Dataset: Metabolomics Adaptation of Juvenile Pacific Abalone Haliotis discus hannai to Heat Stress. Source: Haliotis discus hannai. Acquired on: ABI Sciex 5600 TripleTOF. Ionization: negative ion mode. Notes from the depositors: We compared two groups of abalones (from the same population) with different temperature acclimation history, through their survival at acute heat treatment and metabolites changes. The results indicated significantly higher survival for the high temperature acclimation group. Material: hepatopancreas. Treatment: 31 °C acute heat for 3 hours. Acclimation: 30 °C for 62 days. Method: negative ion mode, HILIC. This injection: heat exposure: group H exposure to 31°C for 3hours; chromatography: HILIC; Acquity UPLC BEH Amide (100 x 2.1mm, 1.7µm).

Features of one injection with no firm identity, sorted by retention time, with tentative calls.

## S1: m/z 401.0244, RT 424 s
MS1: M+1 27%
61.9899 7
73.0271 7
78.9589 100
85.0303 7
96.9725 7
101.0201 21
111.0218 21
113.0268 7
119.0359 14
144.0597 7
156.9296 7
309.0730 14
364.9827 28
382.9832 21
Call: Low-mass fragments fit 113.0268 C5H5O3-, 85.0303 C4H5O2-. No confident formula. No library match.

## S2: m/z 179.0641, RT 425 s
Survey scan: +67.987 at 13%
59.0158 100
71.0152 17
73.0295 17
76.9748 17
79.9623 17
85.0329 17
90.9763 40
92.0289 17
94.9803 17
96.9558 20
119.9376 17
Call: No confident formula. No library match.

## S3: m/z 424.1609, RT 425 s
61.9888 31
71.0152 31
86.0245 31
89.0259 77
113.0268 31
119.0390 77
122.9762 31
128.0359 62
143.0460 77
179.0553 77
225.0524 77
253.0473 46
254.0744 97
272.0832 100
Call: Low-mass fragments fit 143.0460 C5H7N2O3-, 113.0268 C5H5O3-, 86.0245 C3H4NO2-, 71.0152 C3H3O2-. Often a marker: 113.0268 (hexuronic acid or hexose fragment); isomers are possible. Tentative formulas, best first: C21H22N5O5- (96% of fragment height). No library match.

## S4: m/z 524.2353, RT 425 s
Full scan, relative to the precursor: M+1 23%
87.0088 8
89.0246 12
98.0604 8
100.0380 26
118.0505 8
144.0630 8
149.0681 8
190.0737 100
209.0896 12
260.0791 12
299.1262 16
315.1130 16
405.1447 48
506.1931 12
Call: Low-mass fragments fit 118.0505 C4H8NO3-, 89.0246 C3H5O3-, 87.0088 C3H3O3-. No confident formula. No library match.

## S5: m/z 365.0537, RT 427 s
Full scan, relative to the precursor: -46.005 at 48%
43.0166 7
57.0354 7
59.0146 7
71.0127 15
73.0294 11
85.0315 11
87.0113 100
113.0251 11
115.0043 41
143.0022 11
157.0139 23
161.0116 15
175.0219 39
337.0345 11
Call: Low-mass fragments fit 115.0043 C4H3O4-, 85.0315 C4H5O2-, 73.0294 C3H5O2-, 59.0146 C2H3O2-, 57.0354 C3H5O-. Tentative formulas, best first: C14H13N4O6S- (93% of fragment height). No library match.

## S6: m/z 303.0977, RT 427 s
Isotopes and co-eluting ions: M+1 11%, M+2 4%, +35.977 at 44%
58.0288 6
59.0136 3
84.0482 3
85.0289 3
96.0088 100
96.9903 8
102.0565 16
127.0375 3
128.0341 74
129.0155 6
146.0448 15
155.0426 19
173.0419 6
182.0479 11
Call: [M-H]- of C15H16N2O5; a weak lead is Indole-3-acetyl-L-glutamic acid, O=C(O)CCC(NC(=O)Cc1c[nH]c2ccccc12)C(=O)O or something close to it.
Possible structures for C15H16N2O5 [M-H]- (probability): Indole-3-acetyl-L-glutamic acid, O=C(O)CCC(NC(=O)Cc1c[nH]c2ccccc12)C(=O)O 0.43 | other 0.57
Annotated peaks: 182.0479 C8H8NO4- | 102.0565 C4H8NO2- | 96.0088 C4H2NO2- | 58.0288 C2H4NO-

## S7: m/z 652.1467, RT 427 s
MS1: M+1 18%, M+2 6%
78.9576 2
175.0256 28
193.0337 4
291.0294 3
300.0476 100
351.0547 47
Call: Tentative formulas, best first: C32H30NO12S- (95% of fragment height). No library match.

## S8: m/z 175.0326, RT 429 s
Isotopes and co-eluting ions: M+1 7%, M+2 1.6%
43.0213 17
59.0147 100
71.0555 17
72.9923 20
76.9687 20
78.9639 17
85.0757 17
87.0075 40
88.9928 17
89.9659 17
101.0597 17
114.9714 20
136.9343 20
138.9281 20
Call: No confident formula. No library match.

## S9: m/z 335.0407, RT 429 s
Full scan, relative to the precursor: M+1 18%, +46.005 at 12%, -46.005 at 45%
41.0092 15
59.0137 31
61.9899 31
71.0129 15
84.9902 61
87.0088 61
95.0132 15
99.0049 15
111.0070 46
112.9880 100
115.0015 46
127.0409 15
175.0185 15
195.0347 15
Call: Low-mass fragments fit 87.0088 C3H3O3-, 71.0129 C3H3O2-, 59.0137 C2H3O2-. No confident formula. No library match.

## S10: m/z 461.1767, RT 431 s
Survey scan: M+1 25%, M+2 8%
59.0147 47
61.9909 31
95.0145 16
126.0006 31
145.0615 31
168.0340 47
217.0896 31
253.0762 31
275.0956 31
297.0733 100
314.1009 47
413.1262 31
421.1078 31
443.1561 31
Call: Low-mass fragments fit 145.0615 C5H9N2O3-, 59.0147 C2H3O2-. Tentative formulas, best first: C20H33N2O6S2- (81% of fragment height). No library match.

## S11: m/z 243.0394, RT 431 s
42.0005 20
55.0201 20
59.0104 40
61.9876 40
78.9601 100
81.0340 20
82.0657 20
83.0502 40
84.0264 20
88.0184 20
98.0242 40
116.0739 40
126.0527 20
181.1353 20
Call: Low-mass fragments fit 55.0201 C3H3O-. No confident formula. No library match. The spectrum may be mixed.

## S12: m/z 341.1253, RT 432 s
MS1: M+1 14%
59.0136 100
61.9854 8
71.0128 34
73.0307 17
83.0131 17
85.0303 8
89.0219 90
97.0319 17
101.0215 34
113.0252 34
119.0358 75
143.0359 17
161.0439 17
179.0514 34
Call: Ion formula probably C16H21O8-. This spectrum alone may not be enough to confirm it.
Annotated peaks: 179.0514 C13H7O- | 143.0359 C6H7O4- | 119.0358 C4H7O4- | 113.0252 C5H5O3- | 97.0319 C5H5O2- | 85.0303 C4H5O2- | 83.0131 C4H3O2- | 73.0307 C3H5O2- | 71.0128 C3H3O2- | 59.0136 C2H3O2-

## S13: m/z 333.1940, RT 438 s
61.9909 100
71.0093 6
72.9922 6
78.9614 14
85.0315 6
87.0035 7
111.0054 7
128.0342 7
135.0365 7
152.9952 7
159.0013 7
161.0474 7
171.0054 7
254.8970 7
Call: Low-mass fragments fit 85.0315 C4H5O2-, 72.9922 C2HO3-. No confident formula. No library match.

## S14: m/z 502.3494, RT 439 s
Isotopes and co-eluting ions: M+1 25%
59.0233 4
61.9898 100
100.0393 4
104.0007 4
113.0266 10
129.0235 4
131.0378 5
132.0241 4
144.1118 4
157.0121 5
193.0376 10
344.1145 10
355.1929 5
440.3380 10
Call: Low-mass fragments fit 113.0266 C5H5O3-. Tentative formulas, best first: C30H48NO5- (44% of fragment height). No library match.

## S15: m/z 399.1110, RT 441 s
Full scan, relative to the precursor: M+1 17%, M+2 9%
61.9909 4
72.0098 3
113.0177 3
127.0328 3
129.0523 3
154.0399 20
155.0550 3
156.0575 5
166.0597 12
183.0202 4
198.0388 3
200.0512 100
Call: Tentative formulas, best first: C19H19N4O4S- (86% of fragment height). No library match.

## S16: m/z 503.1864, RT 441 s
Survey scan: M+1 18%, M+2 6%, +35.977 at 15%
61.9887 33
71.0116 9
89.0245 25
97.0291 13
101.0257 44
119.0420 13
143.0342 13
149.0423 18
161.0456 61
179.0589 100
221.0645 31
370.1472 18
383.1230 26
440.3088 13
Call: Low-mass fragments fit 89.0245 C3H5O3-. Often a marker: 89.0245 (lactate); isomers are possible. No confident formula. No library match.

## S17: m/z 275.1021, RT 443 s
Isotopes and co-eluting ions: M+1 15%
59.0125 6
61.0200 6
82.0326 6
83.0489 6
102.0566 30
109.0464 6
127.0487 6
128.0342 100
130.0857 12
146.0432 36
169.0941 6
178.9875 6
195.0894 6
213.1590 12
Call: Ion formula probably C14H15N2O4-.

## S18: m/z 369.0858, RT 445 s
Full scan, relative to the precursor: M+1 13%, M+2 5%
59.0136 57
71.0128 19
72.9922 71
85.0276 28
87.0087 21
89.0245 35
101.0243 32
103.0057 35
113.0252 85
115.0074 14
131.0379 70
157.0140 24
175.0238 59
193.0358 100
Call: Ion formula probably C13H21O10S-.
Annotated peaks: 175.0238 C10H7OS- | 113.0252 C5H5O3- | 103.0057 C3H3O4- | 101.0243 C4H5O3- | 89.0245 C3H5O3- | 87.0087 C3H3O3- | 72.9922 C2HO3- | 71.0128 C3H3O2- | 59.0136 C2H3O2-

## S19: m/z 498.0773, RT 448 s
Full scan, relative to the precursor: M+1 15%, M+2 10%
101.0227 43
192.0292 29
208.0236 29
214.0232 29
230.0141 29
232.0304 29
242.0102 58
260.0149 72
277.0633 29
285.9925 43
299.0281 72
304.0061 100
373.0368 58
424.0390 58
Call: No confident formula. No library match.

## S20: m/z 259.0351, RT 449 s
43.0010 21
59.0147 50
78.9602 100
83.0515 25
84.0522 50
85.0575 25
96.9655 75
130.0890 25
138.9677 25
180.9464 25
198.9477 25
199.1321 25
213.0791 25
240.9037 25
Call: Low-mass fragments fit 59.0147 C2H3O2-. No confident formula. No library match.

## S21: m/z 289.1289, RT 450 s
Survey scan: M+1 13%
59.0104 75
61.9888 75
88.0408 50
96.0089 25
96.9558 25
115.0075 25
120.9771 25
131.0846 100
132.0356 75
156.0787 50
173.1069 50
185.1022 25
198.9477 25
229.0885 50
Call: Low-mass fragments fit 88.0408 C3H6NO2-. No confident formula. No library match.

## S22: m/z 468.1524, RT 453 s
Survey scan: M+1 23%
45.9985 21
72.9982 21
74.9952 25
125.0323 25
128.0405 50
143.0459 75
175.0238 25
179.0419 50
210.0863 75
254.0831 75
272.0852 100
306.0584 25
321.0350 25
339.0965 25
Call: Low-mass fragments fit 143.0459 C5H7N2O3-. No confident formula. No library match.

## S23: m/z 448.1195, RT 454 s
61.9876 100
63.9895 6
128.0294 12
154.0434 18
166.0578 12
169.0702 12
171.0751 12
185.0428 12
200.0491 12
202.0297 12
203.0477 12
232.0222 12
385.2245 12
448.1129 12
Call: No confident formula. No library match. The spectrum may be mixed.

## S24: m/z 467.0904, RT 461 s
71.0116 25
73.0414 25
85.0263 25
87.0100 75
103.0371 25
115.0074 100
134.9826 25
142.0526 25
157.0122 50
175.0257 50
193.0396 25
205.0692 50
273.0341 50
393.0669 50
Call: Low-mass fragments fit 87.0100 C3H3O3-, 73.0414 C2H5N2O-. No confident formula. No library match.

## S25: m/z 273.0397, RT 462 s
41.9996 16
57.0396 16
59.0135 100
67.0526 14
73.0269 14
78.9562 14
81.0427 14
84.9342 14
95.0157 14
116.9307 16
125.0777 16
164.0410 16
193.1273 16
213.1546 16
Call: Low-mass fragments fit 59.0135 C2H3O2-. No confident formula. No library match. The spectrum may be mixed.

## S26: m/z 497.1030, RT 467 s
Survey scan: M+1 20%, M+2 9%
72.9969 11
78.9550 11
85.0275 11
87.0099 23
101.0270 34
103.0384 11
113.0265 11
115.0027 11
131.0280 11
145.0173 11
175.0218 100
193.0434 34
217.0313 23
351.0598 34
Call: Low-mass fragments fit 113.0265 C5H5O3-, 87.0099 C3H3O3-. No confident formula. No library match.

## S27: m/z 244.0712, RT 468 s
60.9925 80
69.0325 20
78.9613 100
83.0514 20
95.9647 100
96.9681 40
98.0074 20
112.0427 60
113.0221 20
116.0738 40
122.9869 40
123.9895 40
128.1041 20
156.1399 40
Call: Low-mass fragments fit 112.0427 C5H6NO2-. No confident formula. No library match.

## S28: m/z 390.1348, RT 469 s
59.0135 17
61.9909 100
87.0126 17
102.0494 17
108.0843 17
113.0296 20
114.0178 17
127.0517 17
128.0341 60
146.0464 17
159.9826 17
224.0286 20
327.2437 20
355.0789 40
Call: Low-mass fragments fit 108.0843 C7H10N-, 59.0135 C2H3O2-. No confident formula. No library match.

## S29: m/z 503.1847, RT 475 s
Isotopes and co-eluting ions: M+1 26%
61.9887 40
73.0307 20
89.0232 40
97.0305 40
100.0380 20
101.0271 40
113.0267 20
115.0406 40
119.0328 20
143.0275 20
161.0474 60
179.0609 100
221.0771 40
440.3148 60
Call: Low-mass fragments fit 113.0267 C5H5O3-, 73.0307 C3H5O2-. Often a marker: 113.0267 (hexuronic acid or hexose fragment); isomers are possible. No confident formula. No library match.
